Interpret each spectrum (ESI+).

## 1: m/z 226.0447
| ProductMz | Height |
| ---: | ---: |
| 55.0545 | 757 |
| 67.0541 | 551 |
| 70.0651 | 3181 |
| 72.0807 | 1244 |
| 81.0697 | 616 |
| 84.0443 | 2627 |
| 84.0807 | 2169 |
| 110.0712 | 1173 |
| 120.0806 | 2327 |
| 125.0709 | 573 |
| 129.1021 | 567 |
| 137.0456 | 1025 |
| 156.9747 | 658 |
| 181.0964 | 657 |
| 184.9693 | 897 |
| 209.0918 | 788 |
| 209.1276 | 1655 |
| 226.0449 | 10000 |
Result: Small ions: 84.0443 C4H6NO+. Formula: undetermined. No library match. Retention 0.4 min.

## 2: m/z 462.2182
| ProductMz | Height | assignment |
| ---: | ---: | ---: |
| 56.0498 | 810 | C3H6N+ |
| 60.0447 | 1224 | C2H6NO+ |
| 70.0651 | 6177 | C4H8N+ |
| 72.0807 | 5767 | C4H10N+ |
| 84.0442 | 3328 | C4H6NO+ |
| 84.0807 | 4543 | C5H10N+ |
| 86.0963 | 10000 | C5H12N+ |
| 87.0551 | 2263 | C3H7N2O+ |
| 88.0391 | 1527 | C3H6NO2+ |
| 98.0235 | 821 | C4H4NO2+ |
| 110.0709 | 3975 | C5H8N3+ |
| 129.1022 | 2247 | C6H13N2O+ |
| 184.0718 | 745 | C7H10N3O3+ |
| 201.1224 | 1196 | C9H17N2O3+ |
| 202.0820 | 1359 | C7H12N3O4+ |
| 230.0764 | 2434 | C8H12N3O5+ |
| 343.1609 | 1908 | C14H23N4O6+ |
| 462.2126 | 735 |  |
Result: C18H32N5O9+; most likely C18H31N5O9 as [M+H]+. No structure assigned. Likely class: Polypeptides. Retention 0.8 min.

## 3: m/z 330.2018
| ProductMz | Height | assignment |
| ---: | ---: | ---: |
| 70.0651 | 10000 | C4H8N+ |
| 72.0807 | 764 | C4H10N+ |
| 74.0599 | 1166 | C3H8NO+ |
| 84.0442 | 558 | C4H6NO+ |
| 84.0806 | 984 | C5H10N+ |
| 86.0962 | 2419 | C5H12N+ |
| 110.0710 | 449 | C5H8N3+ |
| 116.0704 | 1323 | C5H10NO2+ |
| 129.1019 | 595 | C6H13N2O+ |
| 171.1124 | 953 | C8H15N2O2+ |
| 187.1438 | 911 | C9H19N2O2+ |
| 199.1074 | 1321 | C9H15N2O3+ |
| 215.1386 | 445 | C10H19N2O3+ |
| 233.1490 | 704 | C10H21N2O4+ (C5H7NO lost) |
| 330.2016 | 1440 | precursor |
Result: C15H28N3O5+; most likely C15H27N3O5 as [M+H]+. No structure assigned. Likely class: Carboxylic acids and derivatives. Retention 2.1 min.
Possible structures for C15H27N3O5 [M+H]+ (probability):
Thr-Ile-Pro, CCC(C)C(NC(=O)C(N)C(C)O)C(=O)N1CCCC1C(=O)O: 0.18
Thr-Pro-Ile, CCC(C)C(NC(=O)C1CCCN1C(=O)C(N)C(C)O)C(=O)O: 0.04
something else: 0.78

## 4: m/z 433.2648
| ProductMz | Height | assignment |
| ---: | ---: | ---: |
| 70.0651 | 4419 | C4H8N+ |
| 72.0807 | 4170 | C4H10N+ |
| 74.0599 | 817 | C3H8NO+ |
| 84.0442 | 1106 | C4H6NO+ |
| 84.0806 | 1240 | C5H10N+ |
| 86.0962 | 10000 | C5H12N+ |
| 116.0703 | 5195 | C5H10NO2+ |
| 120.0805 | 9678 | C8H10N+ |
| 129.1019 | 1050 | C6H13N2O+ |
| 143.1176 | 2379 | C7H15N2O+ |
| 159.0913 | 1019 | C10H11N2+ |
| 171.1124 | 1272 | C8H15N2O2+ |
| 187.1438 | 1396 | C9H19N2O2+ |
| 188.0703 | 1120 | C11H10NO2+ |
| 245.1856 | 1234 | C12H25N2O3+ |
| 263.1385 | 3113 |  |
| 284.1606 | 1096 | C13H22N3O4+ |
| 318.1802 | 864 | C17H24N3O3+ |
Result: Ion formula probably C19H37N4O7+. Retention 2.3 min.

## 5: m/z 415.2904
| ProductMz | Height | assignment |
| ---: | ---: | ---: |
| 69.0698 | 622 | C5H9+ |
| 70.0651 | 547 | C4H8N+ |
| 86.0962 | 10000 | C5H12N+ |
| 143.1176 | 1608 | C7H15N2O+ |
| 171.1124 | 544 | C8H15N2O2+ |
| 199.1801 | 573 | C11H23N2O+ |
| 245.1855 | 1456 | C12H25N2O3+ |
| 284.1962 | 643 | C14H26N3O3+ |
Result: [M+H]+ of C20H38N4O5; a weak lead is CC(C)CC(NC(=O)C(CC(C)C)NC(=O)C(NC(=O)C(C)N)C(C)C)C(=O)O or something close to it. Likely class: Polypeptides. Retention 2.4 min.

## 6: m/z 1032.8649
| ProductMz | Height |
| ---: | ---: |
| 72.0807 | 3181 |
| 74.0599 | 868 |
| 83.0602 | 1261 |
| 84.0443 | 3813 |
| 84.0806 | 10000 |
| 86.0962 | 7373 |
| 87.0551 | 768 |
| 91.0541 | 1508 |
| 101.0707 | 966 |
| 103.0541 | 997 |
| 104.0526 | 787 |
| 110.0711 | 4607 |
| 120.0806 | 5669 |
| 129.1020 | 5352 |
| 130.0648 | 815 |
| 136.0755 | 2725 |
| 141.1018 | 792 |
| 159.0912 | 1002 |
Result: Small ions: 159.0912 C10H11N2+, 141.1018 C7H13N2O+, 136.0755 C8H10NO+, 130.0648 C9H8N+, 129.1020 C6H13N2O+, 120.0806 C8H10N+, 110.0711 C5H8N3+, 103.0541 C8H7+, 101.0707 C4H9N2O+, 91.0541 C7H7+, 87.0551 C3H7N2O+, 86.0962 C5H12N+, 84.0806 C5H10N+, 84.0443 C4H6NO+, 83.0602 C4H7N2+, 74.0599 C3H8NO+, 72.0807 C4H10N+. Formula: undetermined. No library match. Retention 2.5 min.

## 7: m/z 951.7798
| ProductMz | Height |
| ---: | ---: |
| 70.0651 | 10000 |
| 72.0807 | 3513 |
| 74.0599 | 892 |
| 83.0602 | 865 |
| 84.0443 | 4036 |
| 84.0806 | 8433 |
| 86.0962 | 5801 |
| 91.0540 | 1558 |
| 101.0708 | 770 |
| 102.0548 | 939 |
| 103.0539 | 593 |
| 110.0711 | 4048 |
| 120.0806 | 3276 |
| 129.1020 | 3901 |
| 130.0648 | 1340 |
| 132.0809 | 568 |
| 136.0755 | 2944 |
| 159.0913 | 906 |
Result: Small ions: 159.0913 C10H11N2+, 136.0755 C8H10NO+, 132.0809 C9H10N+, 130.0648 C9H8N+, 129.1020 C6H13N2O+, 120.0806 C8H10N+, 110.0711 C5H8N3+, 103.0539 C8H7+, 102.0548 C4H8NO2+, 101.0708 C4H9N2O+, 91.0540 C7H7+, 86.0962 C5H12N+, 84.0806 C5H10N+, 84.0443 C4H6NO+, 83.0602 C4H7N2+, 74.0599 C3H8NO+, 72.0807 C4H10N+, 70.0651 C4H8N+. Formula: undetermined. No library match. Retention 2.5 min.

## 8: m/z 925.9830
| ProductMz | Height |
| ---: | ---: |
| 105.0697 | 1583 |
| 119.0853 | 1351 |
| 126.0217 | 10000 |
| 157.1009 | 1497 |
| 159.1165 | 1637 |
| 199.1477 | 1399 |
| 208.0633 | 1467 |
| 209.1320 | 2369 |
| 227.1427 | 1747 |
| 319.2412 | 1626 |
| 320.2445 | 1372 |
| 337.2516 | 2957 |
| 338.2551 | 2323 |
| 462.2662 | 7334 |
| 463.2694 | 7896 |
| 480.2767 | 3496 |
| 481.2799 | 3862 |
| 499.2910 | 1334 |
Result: Small ions: 159.1165 C12H15+, 157.1009 C12H13+, 119.0853 C9H11+, 105.0697 C8H9+. Formula: undetermined. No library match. Retention 2.7 min.

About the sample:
Species: Mus musculus
Acquired on: Q Exactive
Run details: time: 12 days; material: stomach tissue; health: uninfected; stomach position: right; method: C8 reverse phase, positive ESI, Q Exactive Plus, ddMS2
Title: Mice GIMap Stomach Positive
